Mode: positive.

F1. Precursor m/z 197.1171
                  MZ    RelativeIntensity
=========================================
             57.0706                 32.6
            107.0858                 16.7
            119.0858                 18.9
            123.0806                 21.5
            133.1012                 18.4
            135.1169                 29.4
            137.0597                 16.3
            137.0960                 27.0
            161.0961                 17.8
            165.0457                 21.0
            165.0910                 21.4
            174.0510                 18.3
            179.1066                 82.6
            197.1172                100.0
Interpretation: Likely formula C11H16O3 ([M+H]+, ion C11H17O3+). Estimated probability 0.74. tR 926 s.
Assigned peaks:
197.1172 = precursor
179.1066 = C11H15O2+ (loss of H2O)
165.0910 = C10H13O2+ (loss of CH4O)
161.0961 = C11H13O+ (loss of 2 H2O)
137.0960 = C9H13O+ (loss of C2H4O2)
137.0597 = C8H9O2+ (loss of C3H8O)
135.1169 = C10H15+ (loss of CH2O3)
133.1012 = C10H13+ (loss of CH2O2 + H2O)
123.0806 = C8H11O+ (loss of C3H6O2)
119.0858 = C9H11+ (loss of C2H6O3)
107.0858 = C8H11+ (loss of C3H6O3)
57.0706 = C4H9+ (loss of C7H8O3)
Ranked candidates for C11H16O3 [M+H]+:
Loliolide, CC1(C)CC(O)CC2(C)OC(=O)C=C12: 0.20
none of these: 0.80

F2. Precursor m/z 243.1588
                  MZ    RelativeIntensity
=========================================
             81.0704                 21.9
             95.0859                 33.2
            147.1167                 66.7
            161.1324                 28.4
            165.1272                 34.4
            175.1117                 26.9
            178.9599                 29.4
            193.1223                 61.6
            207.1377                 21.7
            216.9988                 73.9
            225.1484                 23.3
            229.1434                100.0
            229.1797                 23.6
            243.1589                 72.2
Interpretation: Likely formula C13H22O4 ([M+H]+, ion C13H23O4+). Estimated probability 0.73. tR 862 s.
Assigned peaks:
243.1589 = precursor
229.1434 = C12H21O4+ (loss of CH2)
225.1484 = C13H21O3+ (loss of H2O)
207.1377 = C13H19O2+ (loss of 2 H2O)
193.1223 = C12H17O2+ (loss of CH6O2)
175.1117 = C12H15O+ (loss of CH8O3)
165.1272 = C11H17O+ (loss of C2H6O3)
161.1324 = C12H17+ (loss of CH6O4)
147.1167 = C11H15+ (loss of C2H8O4)
95.0859 = C7H11+ (loss of C6H12O4)
81.0704 = C6H9+ (loss of C7H14O4)

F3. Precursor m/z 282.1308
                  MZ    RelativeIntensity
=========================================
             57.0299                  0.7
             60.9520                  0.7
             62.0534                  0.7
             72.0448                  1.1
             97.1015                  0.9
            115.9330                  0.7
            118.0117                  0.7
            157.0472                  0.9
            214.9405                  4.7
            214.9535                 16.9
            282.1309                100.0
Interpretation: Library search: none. No confident formula. By mass alone: 97.1015 C7H13+, 72.0448 C3H6NO+. tR 756 s.

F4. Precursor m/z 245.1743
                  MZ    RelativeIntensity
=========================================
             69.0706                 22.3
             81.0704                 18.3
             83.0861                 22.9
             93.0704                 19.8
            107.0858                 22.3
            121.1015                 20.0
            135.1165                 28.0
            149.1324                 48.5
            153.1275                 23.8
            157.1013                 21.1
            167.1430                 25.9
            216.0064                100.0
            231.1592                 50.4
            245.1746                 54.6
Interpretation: Likely formula C13H24O4 ([M+H]+, ion C13H25O4+). Estimated probability 0.92. tR 893 s.
Assigned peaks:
245.1746 = precursor
231.1592 = C12H23O4+ (loss of CH2)
167.1430 = C11H19O+ (loss of C2H6O3)
157.1013 = C12H13+ (loss of CH12O4)
153.1275 = C10H17O+ (loss of C3H8O3)
149.1324 = C11H17+ (loss of C2H8O4)
135.1165 = C10H15+ (loss of C3H10O4)
121.1015 = C9H13+ (loss of C4H12O4)
107.0858 = C8H11+ (loss of C5H14O4)
93.0704 = C7H9+ (loss of C6H16O4)
83.0861 = C6H11+ (loss of C7H14O4)
81.0704 = C6H9+ (loss of C7H16O4)
69.0706 = C5H9+ (loss of C8H16O4)
Ranked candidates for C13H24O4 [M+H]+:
Brassylic acid, O=C(O)CCCCCCCCCCCC(=O)O: 0.20
12-methoxy-12-oxododecanoic acid, COC(=O)CCCCCCCCCCC(=O)O: 0.16
none of these: 0.64

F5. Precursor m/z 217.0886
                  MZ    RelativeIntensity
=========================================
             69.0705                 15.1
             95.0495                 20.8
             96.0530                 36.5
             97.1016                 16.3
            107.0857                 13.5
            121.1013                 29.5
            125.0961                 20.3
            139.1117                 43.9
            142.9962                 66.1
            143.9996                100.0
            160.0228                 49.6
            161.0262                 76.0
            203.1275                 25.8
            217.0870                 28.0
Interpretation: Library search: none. No confident formula. Precursor loses C4H8 to 161.0262. By mass alone: 139.1117 C9H15O+, 125.0961 C8H13O+, 121.1013 C9H13+, 107.0857 C8H11+, 97.1016 C7H13+, 95.0495 C6H7O+, 69.0705 C5H9+. tR 1004 s.

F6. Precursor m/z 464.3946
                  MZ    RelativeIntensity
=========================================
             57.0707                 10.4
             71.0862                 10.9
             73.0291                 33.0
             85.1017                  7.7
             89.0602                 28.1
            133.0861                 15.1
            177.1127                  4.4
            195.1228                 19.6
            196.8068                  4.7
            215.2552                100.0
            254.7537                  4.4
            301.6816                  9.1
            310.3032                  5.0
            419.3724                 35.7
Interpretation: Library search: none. No confident formula. By mass alone: 133.0861 C6H13O3+, 89.0602 C4H9O2+, 85.1017 C6H13+. Possible markers: 133.0861 (polyethylene glycol unit), 89.0602 (polyethylene glycol unit). tR 748 s.

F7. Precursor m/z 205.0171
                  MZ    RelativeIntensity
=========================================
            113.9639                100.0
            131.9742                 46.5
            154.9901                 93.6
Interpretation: Reads as iron adduct ion (FeC7H9N4+). Estimated probability 0.87. tR 814 s.

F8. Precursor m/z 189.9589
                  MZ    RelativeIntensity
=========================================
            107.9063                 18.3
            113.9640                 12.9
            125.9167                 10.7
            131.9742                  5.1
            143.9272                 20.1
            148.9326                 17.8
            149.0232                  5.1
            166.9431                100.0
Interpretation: Reads as inorganic or metal-containing ion. Estimated probability 0.80. tR 920 s.

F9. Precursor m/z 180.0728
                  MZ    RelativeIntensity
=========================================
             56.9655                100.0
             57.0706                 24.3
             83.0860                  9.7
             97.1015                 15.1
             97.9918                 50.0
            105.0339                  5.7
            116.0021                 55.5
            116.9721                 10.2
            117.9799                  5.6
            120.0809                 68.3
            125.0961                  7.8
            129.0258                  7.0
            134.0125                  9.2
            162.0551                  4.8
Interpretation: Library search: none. No confident formula. By mass alone: 120.0809 C8H10N+. Possible markers: 120.0809 (phenylalanine immonium). tR 1004 s.

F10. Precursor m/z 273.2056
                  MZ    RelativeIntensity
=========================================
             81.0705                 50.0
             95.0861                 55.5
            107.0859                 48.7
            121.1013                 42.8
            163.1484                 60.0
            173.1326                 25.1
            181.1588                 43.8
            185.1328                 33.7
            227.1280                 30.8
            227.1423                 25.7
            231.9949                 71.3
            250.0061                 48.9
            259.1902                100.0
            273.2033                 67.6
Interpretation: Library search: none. No confident formula. By mass alone: 95.0861 C7H11+, 81.0705 C6H9+. tR 883 s.

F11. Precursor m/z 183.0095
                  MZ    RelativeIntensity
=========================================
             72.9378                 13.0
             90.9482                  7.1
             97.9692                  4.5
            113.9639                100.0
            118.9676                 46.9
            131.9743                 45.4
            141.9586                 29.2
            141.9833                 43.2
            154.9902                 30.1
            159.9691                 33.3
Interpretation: Reads as inorganic or metal-containing ion. Estimated probability 0.80. tR 853 s.

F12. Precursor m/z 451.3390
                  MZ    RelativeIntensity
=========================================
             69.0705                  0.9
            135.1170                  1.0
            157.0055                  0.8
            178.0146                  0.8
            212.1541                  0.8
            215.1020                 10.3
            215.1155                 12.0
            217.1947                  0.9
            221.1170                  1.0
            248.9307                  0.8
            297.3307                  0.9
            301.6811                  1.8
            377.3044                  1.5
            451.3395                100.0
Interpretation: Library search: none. No confident formula. By mass alone: 135.1170 C10H15+, 69.0705 C5H9+. tR 722 s.

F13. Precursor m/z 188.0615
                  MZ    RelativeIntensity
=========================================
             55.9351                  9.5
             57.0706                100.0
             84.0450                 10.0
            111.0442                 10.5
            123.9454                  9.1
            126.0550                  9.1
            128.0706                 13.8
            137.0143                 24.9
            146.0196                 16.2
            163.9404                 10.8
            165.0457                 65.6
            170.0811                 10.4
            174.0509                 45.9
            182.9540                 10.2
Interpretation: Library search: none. No confident formula. By mass alone: 128.0706 C6H10NO2+, 126.0550 C6H8NO2+, 111.0442 C6H7O2+. tR 995 s.

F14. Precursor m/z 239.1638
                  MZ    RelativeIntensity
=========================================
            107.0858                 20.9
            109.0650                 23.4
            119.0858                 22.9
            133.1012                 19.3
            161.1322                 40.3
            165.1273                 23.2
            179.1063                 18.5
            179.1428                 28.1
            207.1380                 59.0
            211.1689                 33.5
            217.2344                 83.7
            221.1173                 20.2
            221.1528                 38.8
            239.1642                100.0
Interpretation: The ion is C14H23O3+. Estimated probability 1.00. tR 863 s.
Assigned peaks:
239.1642 = precursor
211.1689 = C13H23O2+ (loss of CO)
207.1380 = C13H19O2+ (loss of CH4O)
179.1428 = C12H19O+ (loss of C2H4O2)
179.1063 = C11H15O2+ (loss of C3H8O)
165.1273 = C11H17O+ (loss of C3H6O2)
161.1322 = C12H17+ (loss of C2H6O3)
133.1012 = C10H13+ (loss of C4H10O3)
119.0858 = C9H11+ (loss of C5H12O3)
109.0650 = C7H9O+ (loss of C7H14O2)
107.0858 = C8H11+ (loss of C6H12O3)

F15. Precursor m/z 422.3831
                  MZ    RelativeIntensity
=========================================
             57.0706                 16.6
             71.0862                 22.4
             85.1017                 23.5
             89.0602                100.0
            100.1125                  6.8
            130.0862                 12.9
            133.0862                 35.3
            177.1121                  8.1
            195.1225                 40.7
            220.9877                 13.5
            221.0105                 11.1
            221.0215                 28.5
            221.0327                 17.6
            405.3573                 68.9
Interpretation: Tentatively 2-[2-[2-(2-pentadecoxyethoxy)ethoxy]ethoxy]ethanol, CCCCCCCCCCCCCCCOCCOCCOCCOCCO or a related isomer (C23H48O5, [M+NH4]+). Estimated probability 0.68. tR 716 s.
Assigned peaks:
405.3573 = C23H49O5+ (loss of NH3)
195.1225 = C8H19O5+
85.1017 = C6H13+
71.0862 = C5H11+
57.0706 = C4H9+
Ranked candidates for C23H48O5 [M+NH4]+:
2-[2-[2-(2-pentadecoxyethoxy)ethoxy]ethoxy]ethanol, CCCCCCCCCCCCCCCOCCOCCOCCOCCO: 0.68
none of these: 0.32

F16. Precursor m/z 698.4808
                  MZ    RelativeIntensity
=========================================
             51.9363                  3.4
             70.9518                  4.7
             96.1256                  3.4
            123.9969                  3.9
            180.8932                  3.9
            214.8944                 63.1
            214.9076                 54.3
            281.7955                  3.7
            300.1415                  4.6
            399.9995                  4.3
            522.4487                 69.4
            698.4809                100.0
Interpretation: The ion is C36H69NNaO10+. Another ion of the same compound would help confirm this. tR 714 s.

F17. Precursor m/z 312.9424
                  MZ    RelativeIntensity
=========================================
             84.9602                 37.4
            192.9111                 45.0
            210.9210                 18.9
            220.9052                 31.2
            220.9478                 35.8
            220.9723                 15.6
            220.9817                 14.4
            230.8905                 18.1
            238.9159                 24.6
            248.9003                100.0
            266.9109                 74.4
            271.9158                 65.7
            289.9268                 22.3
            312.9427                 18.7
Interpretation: Reads as inorganic or metal-containing ion. Estimated probability 0.80. tR 857 s.

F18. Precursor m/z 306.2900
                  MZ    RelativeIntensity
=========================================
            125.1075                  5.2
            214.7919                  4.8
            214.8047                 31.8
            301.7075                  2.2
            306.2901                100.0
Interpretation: Best ion formula, uncertain: C19H36N3+. tR 769 s.

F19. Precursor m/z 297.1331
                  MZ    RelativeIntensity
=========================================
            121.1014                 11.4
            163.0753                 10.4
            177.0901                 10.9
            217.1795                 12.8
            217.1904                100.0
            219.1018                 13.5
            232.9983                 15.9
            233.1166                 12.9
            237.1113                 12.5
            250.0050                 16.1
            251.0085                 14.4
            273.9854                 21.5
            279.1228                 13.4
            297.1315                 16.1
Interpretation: Best ion formula, uncertain: C15H21O6+. Much of the strong signal is not assigned to this ion. tR 912 s.

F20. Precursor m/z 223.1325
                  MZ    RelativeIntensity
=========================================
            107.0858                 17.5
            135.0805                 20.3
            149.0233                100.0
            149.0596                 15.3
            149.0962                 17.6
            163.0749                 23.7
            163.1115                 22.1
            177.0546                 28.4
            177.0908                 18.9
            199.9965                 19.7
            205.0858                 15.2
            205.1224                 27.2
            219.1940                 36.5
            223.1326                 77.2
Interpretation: Likely formula C13H18O3 ([M+H]+, ion C13H19O3+). tR 890 s.

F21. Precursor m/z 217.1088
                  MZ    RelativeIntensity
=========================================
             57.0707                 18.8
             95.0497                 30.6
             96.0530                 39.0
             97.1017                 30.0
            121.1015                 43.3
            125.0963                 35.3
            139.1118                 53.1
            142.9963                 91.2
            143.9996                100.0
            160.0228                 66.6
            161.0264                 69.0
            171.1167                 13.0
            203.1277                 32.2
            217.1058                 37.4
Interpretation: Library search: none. No confident formula. By mass alone: 171.1167 C13H15+, 139.1118 C9H15O+, 125.0963 C8H13O+, 121.1015 C9H13+, 97.1017 C7H13+, 95.0497 C6H7O+. tR 980 s.

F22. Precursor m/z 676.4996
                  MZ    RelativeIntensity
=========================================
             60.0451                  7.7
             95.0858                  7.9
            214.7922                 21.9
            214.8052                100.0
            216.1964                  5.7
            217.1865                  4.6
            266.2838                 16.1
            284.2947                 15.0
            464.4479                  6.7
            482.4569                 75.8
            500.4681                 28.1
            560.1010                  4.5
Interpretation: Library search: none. No confident formula. Precursor loses C6H8O6 to 500.4681. By mass alone: 95.0858 C7H11+. tR 783 s.

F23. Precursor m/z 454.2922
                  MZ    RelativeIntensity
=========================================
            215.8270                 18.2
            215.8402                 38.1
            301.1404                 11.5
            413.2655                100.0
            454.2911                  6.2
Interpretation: Best ion formula, uncertain: C21H45NO7P+. tR 726 s.

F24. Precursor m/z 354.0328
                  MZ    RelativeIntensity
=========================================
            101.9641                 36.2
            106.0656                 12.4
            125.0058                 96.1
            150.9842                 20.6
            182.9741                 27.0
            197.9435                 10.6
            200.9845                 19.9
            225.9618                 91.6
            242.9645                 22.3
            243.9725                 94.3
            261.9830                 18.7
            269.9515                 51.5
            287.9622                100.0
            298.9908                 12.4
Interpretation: Reads as inorganic or metal-containing ion. Estimated probability 0.80. tR 944 s.

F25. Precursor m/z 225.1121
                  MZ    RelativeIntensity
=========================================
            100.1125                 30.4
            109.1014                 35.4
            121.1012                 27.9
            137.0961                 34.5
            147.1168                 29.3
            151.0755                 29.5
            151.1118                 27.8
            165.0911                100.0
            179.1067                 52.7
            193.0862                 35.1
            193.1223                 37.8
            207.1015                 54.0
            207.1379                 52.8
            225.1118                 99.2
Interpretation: Likely formula C12H16O4 ([M+H]+, ion C12H17O4+). Estimated probability 0.84. tR 921 s.
Assigned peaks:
225.1118 = precursor
207.1015 = C12H15O3+ (loss of H2O)
193.0862 = C11H13O3+ (loss of CH4O)
179.1067 = C11H15O2+ (loss of CH2O2)
165.0911 = C10H13O2+ (loss of C2H4O2)
151.1118 = C10H15O+ (loss of C2H2O3)
151.0755 = C9H11O2+ (loss of C3H6O2)
147.1168 = C11H15+ (loss of CH2O4)
137.0961 = C9H13O+ (loss of C3H4O3)
121.1012 = C9H13+ (loss of C3H4O4)
109.1014 = C8H13+ (loss of C4H4O4)

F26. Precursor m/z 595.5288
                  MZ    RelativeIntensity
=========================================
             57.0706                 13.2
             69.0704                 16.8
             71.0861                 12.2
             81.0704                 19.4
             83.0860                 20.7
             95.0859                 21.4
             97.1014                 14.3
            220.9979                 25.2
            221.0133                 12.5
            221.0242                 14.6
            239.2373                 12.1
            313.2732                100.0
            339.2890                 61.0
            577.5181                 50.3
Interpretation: The ion is C37H71O5+. Class: Glycerolipids. Estimated probability 1.00. tR 831 s.
Assigned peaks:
339.2890 = C21H39O3+
239.2373 = C16H31O+
97.1014 = C7H13+
95.0859 = C7H11+
83.0860 = C6H11+
81.0704 = C6H9+
71.0861 = C5H11+
69.0704 = C5H9+
57.0706 = C4H9+

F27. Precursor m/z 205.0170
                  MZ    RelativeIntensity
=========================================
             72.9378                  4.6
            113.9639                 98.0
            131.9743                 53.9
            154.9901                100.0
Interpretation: Reads as iron adduct ion (FeC7H9N4+). Estimated probability 0.87. tR 784 s.

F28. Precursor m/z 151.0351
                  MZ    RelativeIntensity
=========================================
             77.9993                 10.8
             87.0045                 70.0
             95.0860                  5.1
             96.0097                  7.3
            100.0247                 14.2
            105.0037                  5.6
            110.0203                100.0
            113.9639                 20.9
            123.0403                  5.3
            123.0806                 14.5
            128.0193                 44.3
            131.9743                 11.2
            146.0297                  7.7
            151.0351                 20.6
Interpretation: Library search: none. No confident formula. tR 855 s.

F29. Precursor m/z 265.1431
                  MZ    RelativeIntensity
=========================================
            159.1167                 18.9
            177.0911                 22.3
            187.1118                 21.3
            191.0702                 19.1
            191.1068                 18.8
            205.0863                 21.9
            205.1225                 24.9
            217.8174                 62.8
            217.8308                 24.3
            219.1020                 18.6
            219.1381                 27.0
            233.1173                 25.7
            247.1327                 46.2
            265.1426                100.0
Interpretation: Likely formula C15H20O4 ([M+H]+, ion C15H21O4+). Estimated probability 0.83. tR 881 s.
Assigned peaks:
265.1426 = precursor
247.1327 = C15H19O3+ (loss of H2O)
233.1173 = C14H17O3+ (loss of CH4O)
219.1381 = C14H19O2+ (loss of CH2O2)
219.1020 = C13H15O3+ (loss of C2H6O)
205.1225 = C13H17O2+ (loss of C2H4O2)
205.0863 = C12H13O3+ (loss of C3H8O)
191.1068 = C12H15O2+ (loss of C3H6O2)
191.0702 = C11H11O3+ (loss of C4H10O)
187.1118 = C13H15O+ (loss of C2H6O3)
177.0911 = C11H13O2+ (loss of C4H8O2)
159.1167 = C12H15+ (loss of C3H6O4)

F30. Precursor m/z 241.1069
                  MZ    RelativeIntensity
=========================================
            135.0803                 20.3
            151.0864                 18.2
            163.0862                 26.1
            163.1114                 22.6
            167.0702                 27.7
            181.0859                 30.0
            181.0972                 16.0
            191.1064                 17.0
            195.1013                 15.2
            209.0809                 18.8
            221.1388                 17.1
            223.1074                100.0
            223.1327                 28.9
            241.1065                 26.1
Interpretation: Best ion formula, uncertain: C12H17O5+. Estimated probability 0.84. tR 892 s.
Assigned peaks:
241.1065 = precursor
209.0809 = C11H13O4+ (loss of CH4O)
195.1013 = C11H15O3+ (loss of CH2O2)
181.0859 = C10H13O3+ (loss of C2H4O2)
167.0702 = C9H11O3+ (loss of C3H6O2)
163.1114 = C11H15O+ (loss of CH2O4)
135.0803 = C9H11O+ (loss of C3H6O4)

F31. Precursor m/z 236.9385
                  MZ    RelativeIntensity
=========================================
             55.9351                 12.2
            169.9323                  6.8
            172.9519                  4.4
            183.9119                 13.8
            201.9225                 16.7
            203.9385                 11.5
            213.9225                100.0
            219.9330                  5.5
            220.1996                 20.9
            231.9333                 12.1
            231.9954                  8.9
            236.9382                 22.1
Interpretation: Reads as inorganic or metal-containing ion. Estimated probability 0.80. tR 998 s.

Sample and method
Source given for the study: Synechococcus and Environmental
Instrument: Q-Exactive HF
Preparation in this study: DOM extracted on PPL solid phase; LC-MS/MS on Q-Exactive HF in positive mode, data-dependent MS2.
Sample metadata: method: Q-Exactive HF, positive mode, MS2
Study: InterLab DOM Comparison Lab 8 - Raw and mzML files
